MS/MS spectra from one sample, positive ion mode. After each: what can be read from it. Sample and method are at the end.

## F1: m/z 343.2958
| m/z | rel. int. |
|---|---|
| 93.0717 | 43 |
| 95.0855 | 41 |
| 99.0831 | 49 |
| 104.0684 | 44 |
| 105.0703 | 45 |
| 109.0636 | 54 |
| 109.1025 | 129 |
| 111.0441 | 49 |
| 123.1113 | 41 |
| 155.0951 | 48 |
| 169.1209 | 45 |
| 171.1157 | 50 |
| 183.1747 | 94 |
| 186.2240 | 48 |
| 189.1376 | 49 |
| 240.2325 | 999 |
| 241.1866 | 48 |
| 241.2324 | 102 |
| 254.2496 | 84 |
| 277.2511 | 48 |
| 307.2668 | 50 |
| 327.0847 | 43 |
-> Composition C19H39N2O3+; not identified further. Class: Carboxylic acids and derivatives. A better scan would help confirm this. Elutes at 331 s.
Peak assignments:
  254.2496: C16H32NO+ (loss of C3H7NO2)
  240.2325: C15H30NO+ (loss of C4H9NO2)
  183.1747: C12H23O+ (loss of C7H16N2O2)
  111.0441: C6H7O2+
  105.0703: C8H9+
  95.0855: C7H11+

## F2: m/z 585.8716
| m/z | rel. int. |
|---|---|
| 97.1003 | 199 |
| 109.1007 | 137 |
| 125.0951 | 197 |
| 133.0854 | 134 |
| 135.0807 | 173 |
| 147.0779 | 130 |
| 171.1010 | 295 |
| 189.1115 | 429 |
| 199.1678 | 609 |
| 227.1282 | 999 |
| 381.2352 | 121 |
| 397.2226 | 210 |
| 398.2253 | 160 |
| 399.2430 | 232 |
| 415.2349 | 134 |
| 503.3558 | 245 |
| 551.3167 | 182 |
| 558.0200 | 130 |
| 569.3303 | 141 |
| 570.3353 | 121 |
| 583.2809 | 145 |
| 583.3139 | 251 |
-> Fragments with one fitting formula: 135.0807 C9H11O+, 109.1007 C8H13+, 97.1003 C7H13+. No formula scored well. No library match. Elutes at 335 s.

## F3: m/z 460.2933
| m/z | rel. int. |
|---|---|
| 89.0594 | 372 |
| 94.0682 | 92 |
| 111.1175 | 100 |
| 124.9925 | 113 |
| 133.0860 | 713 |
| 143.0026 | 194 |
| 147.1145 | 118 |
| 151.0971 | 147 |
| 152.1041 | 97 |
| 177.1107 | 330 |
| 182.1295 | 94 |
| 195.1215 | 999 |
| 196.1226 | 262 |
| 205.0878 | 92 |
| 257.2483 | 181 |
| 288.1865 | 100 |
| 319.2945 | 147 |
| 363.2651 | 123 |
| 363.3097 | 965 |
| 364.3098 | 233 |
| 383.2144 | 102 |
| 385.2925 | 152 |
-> Tentatively CCCCCCCCCCCCOCCOCCOCCOCCOS(=O)(=O)O or a related isomer (C20H42O8S, [M+NH4]+). Class: Organic sulfuric acids and derivatives. A better scan would help confirm this. Elutes at 340 s.
Structure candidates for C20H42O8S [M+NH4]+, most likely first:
  CCCCCCCCCCCCOCCOCCOCCOCCOS(=O)(=O)O: 67%
  not listed: 33%
Peak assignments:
  363.3097: C20H43O5+ (loss of H3NO3S)
  257.2483: C16H33O2+
  195.1215: C12H19S+
  151.0971: C6H15O4+
  111.1175: C8H15+
  89.0594: C4H9O2+

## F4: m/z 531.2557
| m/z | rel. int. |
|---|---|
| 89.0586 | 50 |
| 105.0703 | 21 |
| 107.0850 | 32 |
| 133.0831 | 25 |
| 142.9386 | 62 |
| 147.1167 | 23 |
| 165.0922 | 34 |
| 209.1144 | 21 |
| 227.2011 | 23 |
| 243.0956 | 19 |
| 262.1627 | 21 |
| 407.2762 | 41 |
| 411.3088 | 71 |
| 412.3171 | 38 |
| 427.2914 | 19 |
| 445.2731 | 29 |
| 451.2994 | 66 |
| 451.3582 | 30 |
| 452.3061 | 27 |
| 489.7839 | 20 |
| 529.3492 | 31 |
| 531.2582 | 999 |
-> Losses from the precursor: SO3 to 451.2994. Fragments with one fitting formula: 147.1167 C11H15+, 107.0850 C8H11+, 105.0703 C8H9+. No formula scored well. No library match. Elutes at 345 s.

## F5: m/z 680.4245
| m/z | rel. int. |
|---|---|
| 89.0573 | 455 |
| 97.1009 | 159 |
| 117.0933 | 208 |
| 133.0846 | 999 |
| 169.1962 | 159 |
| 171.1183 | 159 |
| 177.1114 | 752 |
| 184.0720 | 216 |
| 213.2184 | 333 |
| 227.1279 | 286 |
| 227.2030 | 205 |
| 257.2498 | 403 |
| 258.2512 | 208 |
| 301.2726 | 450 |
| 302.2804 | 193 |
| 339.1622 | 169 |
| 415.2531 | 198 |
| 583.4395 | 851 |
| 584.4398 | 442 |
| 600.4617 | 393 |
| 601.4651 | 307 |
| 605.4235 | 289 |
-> Tentative composition C30H66NO13S+. Elutes at 353 s.

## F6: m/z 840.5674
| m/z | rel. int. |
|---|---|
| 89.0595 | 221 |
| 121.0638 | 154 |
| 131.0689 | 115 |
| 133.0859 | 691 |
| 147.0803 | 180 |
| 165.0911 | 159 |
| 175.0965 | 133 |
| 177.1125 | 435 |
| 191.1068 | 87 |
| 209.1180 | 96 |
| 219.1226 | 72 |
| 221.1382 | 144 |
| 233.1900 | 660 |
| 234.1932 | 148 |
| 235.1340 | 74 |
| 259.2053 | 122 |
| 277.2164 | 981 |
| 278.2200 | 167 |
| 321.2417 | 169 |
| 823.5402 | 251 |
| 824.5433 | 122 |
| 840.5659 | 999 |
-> Tentatively Triton X-100.14, CC(C)(C)CC(C)(C)c1ccc(OCCOCCOCCOCCOCCOCCOCCOCCOCCOCCOCCOCCOCCOCCO)cc1 or a related isomer (C42H78O15, [M+NH4]+). Elutes at 358 s.
Structure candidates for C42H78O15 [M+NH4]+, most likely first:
  Triton X-100.14, CC(C)(C)CC(C)(C)c1ccc(OCCOCCOCCOCCOCCOCCOCCOCCOCCOCCOCCOCCOCCOCCO)cc1: 37%
  CCCCCCCCc1ccc(OCCOCCOCCOCCOCCOCCOCCOCCOCCOCCOCCOCCOCCOCCO)cc1: 11%
  not listed: 52%
Peak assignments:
  840.5659: C42H82NO15+ precursor
  823.5402: C42H79O15+ (loss of NH3)
  321.2417: C20H33O3+
  277.2164: C18H29O2+
  259.2053: C18H27O+
  235.1340: C14H19O3+
  233.1900: C16H25O+
  221.1382: C10H21O5+
  219.1226: C10H19O5+
  209.1180: C12H17O3+
  191.1068: C12H15O2+
  175.0965: C8H15O4+
  165.0911: C10H13O2+
  147.0803: C10H11O+
  121.0638: C8H9O+
  89.0595: C4H9O2+

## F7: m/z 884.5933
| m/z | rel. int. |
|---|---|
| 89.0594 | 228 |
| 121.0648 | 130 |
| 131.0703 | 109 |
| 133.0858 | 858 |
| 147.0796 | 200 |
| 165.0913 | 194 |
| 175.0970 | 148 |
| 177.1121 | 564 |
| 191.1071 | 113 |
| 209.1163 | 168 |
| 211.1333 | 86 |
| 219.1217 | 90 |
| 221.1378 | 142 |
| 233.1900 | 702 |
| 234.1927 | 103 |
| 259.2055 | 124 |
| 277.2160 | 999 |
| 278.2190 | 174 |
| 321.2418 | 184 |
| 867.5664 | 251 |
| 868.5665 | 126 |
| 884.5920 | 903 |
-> Tentative composition C44H86NO16+. Elutes at 358 s.
Structure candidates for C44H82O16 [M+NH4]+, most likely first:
  CC(C)(C)CC(C)(C)c1ccc(OCCOCCOCCOCCOCCOCCOCCOCCOCCOCCOCCOCCOCCOCCOCCO)cc1: 42%
  CCCCCCCCc1ccc(OCCOCCOCCOCCOCCOCCOCCOCCOCCOCCOCCOCCOCCOCCOCCO)cc1: 12%
  not listed: 46%
Peak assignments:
  884.5920: C44H86NO16+ precursor
  868.5665: C43H82NO16+ (loss of CH4)
  867.5664: C44H83O16+ (loss of NH3)
  321.2418: C20H33O3+
  277.2160: C18H29O2+
  259.2055: C18H27O+
  233.1900: C16H25O+
  221.1378: C10H21O5+
  219.1217: C10H19O5+
  211.1333: C12H19O3+
  209.1163: C12H17O3+
  191.1071: C12H15O2+
  175.0970: C8H15O4+
  165.0913: C10H13O2+
  147.0796: C10H11O+
  131.0703: C6H11O3+
  121.0648: C8H9O+
  89.0594: C4H9O2+

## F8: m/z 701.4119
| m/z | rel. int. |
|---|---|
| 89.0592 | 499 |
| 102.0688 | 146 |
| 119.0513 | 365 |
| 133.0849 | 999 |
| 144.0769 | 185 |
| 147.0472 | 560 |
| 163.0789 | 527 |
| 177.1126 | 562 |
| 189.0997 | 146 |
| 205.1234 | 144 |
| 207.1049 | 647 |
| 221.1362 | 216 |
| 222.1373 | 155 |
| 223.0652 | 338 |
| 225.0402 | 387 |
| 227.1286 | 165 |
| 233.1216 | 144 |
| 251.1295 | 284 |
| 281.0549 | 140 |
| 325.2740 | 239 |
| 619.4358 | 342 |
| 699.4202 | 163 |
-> Fragments with one fitting formula: 89.0592 C4H9O2+. Commonly read as 89.0592 (polyethylene glycol unit), though other structures fit. No formula scored well. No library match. Elutes at 382 s.

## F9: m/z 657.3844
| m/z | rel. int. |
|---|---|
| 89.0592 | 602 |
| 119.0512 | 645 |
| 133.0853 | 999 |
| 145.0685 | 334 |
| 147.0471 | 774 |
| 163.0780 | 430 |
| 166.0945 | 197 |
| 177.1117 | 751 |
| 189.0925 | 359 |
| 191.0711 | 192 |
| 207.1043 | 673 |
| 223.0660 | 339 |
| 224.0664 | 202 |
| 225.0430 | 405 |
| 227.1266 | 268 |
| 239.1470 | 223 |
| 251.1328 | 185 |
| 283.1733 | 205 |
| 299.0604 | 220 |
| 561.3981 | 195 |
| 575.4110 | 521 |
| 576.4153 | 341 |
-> Fragments with one fitting formula: 89.0592 C4H9O2+. Commonly read as 89.0592 (polyethylene glycol unit), though other structures fit. No formula scored well. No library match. Elutes at 383 s.

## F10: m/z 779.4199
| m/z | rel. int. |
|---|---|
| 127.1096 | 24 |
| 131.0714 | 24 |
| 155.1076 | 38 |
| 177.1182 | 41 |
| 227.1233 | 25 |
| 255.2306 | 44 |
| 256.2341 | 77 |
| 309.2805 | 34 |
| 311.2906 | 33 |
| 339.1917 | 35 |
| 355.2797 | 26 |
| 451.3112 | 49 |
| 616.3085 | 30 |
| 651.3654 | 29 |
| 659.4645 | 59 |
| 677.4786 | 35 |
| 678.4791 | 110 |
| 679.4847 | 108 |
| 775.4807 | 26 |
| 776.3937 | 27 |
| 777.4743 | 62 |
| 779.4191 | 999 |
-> Fragments with one fitting formula: 155.1076 C9H15O2+, 131.0714 C6H11O3+. No formula scored well. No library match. Elutes at 408 s.

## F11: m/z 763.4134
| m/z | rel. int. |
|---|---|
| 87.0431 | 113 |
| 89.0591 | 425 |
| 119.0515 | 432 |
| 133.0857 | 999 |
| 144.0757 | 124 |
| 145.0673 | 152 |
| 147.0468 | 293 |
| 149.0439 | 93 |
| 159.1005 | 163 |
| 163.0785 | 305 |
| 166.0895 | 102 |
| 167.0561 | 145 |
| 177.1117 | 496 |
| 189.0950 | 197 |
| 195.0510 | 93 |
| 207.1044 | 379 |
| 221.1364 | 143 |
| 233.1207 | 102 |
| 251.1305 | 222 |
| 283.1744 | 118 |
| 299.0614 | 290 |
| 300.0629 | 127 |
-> Fragments with one fitting formula: 89.0591 C4H9O2+, 87.0431 C4H7O2+. Commonly read as 89.0591 (polyethylene glycol unit), though other structures fit. No formula scored well. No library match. Elutes at 415 s.

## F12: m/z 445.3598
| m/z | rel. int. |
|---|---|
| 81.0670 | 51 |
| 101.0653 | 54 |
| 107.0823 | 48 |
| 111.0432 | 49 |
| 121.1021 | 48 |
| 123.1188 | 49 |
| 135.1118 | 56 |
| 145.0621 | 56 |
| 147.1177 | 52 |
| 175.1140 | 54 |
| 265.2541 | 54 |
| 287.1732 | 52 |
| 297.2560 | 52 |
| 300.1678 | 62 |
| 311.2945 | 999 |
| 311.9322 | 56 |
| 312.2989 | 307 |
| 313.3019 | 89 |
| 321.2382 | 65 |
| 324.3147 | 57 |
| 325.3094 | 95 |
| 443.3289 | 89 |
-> Fragments with one fitting formula: 147.1177 C11H15+, 135.1118 C5H15N2O2+. No formula scored well. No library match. Elutes at 434 s.

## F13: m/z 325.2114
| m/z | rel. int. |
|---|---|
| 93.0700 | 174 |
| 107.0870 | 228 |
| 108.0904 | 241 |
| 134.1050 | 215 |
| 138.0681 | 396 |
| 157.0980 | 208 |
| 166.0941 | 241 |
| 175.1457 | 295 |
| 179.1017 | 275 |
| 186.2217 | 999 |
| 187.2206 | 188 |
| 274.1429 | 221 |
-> Fragments with one fitting formula: 93.0700 C7H9+. Ranked ion formulas (unconfirmed): C17H29N2O4+ (62% of fragment height). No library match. Elutes at 436 s.

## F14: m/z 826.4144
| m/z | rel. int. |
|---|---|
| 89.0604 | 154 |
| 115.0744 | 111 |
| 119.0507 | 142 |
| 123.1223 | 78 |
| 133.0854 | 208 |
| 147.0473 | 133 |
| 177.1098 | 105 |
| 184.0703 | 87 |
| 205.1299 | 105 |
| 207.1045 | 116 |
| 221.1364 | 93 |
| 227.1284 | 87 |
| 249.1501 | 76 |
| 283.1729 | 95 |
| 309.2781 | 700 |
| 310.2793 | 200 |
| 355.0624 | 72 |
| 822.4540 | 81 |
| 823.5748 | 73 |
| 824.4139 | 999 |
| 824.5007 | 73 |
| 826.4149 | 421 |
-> Fragments with one fitting formula: 89.0604 C4H9O2+. Commonly read as 89.0604 (polyethylene glycol unit), though other structures fit. No formula scored well. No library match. Elutes at 449 s.

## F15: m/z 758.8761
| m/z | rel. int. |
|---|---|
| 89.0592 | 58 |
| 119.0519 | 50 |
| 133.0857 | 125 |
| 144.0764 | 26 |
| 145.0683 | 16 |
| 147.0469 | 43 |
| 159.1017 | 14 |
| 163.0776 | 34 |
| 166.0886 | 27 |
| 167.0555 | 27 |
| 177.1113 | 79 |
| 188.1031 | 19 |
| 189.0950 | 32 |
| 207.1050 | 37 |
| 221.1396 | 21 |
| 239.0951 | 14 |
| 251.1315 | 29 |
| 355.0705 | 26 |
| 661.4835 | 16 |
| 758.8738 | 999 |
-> Fragments with one fitting formula: 144.0764 C5H10N3O2+, 89.0592 C4H9O2+. Commonly read as 89.0592 (polyethylene glycol unit), though other structures fit. No formula scored well. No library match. Elutes at 451 s.

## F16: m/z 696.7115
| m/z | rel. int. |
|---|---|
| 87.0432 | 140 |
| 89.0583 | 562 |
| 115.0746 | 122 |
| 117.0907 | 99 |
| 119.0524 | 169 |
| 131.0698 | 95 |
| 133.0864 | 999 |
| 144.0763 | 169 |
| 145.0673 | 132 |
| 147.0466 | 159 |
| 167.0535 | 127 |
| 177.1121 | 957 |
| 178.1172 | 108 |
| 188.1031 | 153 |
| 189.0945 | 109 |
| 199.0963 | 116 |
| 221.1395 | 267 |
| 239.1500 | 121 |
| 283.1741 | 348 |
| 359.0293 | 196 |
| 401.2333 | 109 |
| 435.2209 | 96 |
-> Fragments with one fitting formula: 144.0763 C5H10N3O2+, 87.0432 C4H7O2+. No formula scored well. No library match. Elutes at 470 s.

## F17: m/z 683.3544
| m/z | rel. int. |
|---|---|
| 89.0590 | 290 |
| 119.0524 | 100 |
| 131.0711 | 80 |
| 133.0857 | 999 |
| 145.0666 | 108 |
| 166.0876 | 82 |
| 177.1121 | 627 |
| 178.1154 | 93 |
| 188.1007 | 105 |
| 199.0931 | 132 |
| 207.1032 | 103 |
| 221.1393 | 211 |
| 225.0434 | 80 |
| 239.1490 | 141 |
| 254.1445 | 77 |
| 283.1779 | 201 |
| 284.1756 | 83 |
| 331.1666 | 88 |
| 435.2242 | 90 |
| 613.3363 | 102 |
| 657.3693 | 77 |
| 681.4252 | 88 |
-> Fragments with one fitting formula: 131.0711 C6H11O3+, 89.0590 C4H9O2+. Commonly read as 89.0590 (polyethylene glycol unit), though other structures fit. No formula scored well. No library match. Elutes at 471 s.

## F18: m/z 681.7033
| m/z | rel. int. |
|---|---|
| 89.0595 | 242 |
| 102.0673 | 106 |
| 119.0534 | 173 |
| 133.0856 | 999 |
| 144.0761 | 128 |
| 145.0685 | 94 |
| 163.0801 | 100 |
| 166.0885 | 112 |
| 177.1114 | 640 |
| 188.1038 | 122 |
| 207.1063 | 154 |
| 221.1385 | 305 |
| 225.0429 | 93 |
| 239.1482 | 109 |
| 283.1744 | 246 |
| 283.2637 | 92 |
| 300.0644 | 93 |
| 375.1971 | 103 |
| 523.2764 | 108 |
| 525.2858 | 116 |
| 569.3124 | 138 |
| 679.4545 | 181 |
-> Fragments with one fitting formula: 144.0761 C5H10N3O2+, 89.0595 C4H9O2+. Commonly read as 89.0595 (polyethylene glycol unit), though other structures fit. No formula scored well. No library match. Elutes at 471 s.

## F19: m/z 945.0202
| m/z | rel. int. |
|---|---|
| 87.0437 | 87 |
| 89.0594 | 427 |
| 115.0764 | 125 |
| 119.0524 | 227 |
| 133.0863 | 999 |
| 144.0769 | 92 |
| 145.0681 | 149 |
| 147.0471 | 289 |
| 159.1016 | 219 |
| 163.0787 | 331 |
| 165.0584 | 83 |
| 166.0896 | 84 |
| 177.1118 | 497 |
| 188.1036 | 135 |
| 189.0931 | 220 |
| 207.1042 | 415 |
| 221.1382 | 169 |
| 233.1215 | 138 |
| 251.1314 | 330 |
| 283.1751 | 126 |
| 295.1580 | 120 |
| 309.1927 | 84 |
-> Fragments with one fitting formula: 115.0764 C6H11O2+, 89.0594 C4H9O2+, 87.0437 C4H7O2+. Commonly read as 89.0594 (polyethylene glycol unit), though other structures fit. No formula scored well. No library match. Elutes at 475 s.

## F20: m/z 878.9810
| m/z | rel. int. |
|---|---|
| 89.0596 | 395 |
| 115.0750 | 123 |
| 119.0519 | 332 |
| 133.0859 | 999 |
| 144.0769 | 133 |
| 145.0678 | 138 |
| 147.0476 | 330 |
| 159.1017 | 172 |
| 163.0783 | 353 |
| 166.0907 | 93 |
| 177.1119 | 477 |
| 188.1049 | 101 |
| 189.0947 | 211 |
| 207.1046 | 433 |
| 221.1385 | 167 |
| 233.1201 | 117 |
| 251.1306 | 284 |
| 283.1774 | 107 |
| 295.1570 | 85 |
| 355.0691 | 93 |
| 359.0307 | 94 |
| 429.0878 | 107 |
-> Fragments with one fitting formula: 89.0596 C4H9O2+. Commonly read as 89.0596 (polyethylene glycol unit), though other structures fit. No formula scored well. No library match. Elutes at 478 s.

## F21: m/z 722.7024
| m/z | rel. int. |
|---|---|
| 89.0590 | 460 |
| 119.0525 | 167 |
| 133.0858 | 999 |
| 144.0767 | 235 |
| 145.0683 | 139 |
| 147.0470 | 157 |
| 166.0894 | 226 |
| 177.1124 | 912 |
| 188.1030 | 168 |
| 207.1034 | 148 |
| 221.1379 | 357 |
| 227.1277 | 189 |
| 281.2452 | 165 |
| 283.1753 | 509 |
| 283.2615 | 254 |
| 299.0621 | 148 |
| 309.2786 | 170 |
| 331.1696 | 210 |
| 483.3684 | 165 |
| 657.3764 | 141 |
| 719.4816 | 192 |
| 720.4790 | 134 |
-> Fragments with one fitting formula: 89.0590 C4H9O2+. Commonly read as 89.0590 (polyethylene glycol unit), though other structures fit. No formula scored well. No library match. Elutes at 500 s.

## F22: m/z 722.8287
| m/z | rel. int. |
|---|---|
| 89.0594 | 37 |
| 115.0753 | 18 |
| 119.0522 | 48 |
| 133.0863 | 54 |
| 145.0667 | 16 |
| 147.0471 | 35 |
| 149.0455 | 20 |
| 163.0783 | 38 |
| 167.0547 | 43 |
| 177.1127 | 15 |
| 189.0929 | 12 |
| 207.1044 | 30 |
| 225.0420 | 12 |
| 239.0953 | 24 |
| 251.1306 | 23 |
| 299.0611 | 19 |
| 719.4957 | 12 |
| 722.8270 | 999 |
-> Fragments with one fitting formula: 89.0594 C4H9O2+. Commonly read as 89.0594 (polyethylene glycol unit), though other structures fit. No formula scored well. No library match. Elutes at 517 s.

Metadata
Species: Homo sapiens
Mass spectrometer: maXis
Extract: methanol 100%
Time: clinic visit
Treatment: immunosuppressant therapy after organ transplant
Clinical group: transplant recipients, chronic illness
Side: Left
Method: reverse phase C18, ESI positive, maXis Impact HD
Material: hand skin swab
Title: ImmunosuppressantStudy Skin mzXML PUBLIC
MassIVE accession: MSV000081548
